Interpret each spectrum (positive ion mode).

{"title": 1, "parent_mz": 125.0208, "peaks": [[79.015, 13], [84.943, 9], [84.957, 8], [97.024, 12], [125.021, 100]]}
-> Ion formula probably C4H6NaO3+. Likely class: Carboxylic acids and derivatives. Retention time: 0.7 min.
Peaks: m/z 125.021 C4H6NaO3+ (precursor) | m/z 97.024 C3H6NaO2+ | m/z 79.015 C3H4NaO+
Possible structures for C4H6O3 [M+Na]+ (probability): 0.19 formyl propanoate, CCC(=O)OC=O | 0.03 C=C(CO)OC=O (in silico) | 0.78 not listed

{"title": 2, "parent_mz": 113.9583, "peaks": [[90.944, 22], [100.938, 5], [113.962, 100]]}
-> Reads as inorganic or metal-containing ion. This scan alone may not settle the call. Retention time: 4.3 min.

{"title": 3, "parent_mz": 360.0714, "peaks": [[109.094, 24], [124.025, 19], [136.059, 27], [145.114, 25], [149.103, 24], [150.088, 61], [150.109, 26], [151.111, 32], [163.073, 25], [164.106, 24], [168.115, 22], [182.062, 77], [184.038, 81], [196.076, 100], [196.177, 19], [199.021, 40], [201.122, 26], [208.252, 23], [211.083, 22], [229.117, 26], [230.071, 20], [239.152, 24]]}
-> Mass differences fit C6H8O6 to 184.038. Retention time: 2.4 min.

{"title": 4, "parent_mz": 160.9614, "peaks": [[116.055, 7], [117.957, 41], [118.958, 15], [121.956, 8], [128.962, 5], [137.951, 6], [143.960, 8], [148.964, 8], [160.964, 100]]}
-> Reads as inorganic or metal-containing ion. This scan alone may not settle the call. Retention time: 6.8 min.

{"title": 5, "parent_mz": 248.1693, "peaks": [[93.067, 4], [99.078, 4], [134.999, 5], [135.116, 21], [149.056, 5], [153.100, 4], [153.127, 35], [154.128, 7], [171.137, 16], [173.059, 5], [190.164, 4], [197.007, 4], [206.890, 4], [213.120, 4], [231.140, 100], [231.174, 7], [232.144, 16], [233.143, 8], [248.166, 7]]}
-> Ion formula probably C12H26NO2S+. Retention time: 3.2 min.
Peaks: m/z 248.166 C12H26NO2S+ (precursor) | m/z 231.140 C12H23O2S+ | m/z 190.164 C10H24NS+ | m/z 171.137 C10H19O2+ | m/z 153.127 C10H17O+ | m/z 135.116 C10H15+

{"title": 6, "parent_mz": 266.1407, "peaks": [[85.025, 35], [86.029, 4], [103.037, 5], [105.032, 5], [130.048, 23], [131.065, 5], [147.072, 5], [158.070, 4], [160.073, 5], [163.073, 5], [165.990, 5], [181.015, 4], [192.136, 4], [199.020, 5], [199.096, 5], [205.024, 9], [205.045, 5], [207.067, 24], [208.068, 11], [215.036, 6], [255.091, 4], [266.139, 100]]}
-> Mass differences fit C3H9N to 207.067. Low-mass fragments fit 103.037 C4H7O3+. Retention time: 2.3 min.

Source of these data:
Source: Homo sapiens
Mass spectrometer: maXis
Study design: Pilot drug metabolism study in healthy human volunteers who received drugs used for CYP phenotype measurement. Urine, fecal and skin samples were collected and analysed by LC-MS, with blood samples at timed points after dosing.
Clinical group: healthy
Material: urine
Data set: DrugMetabolism
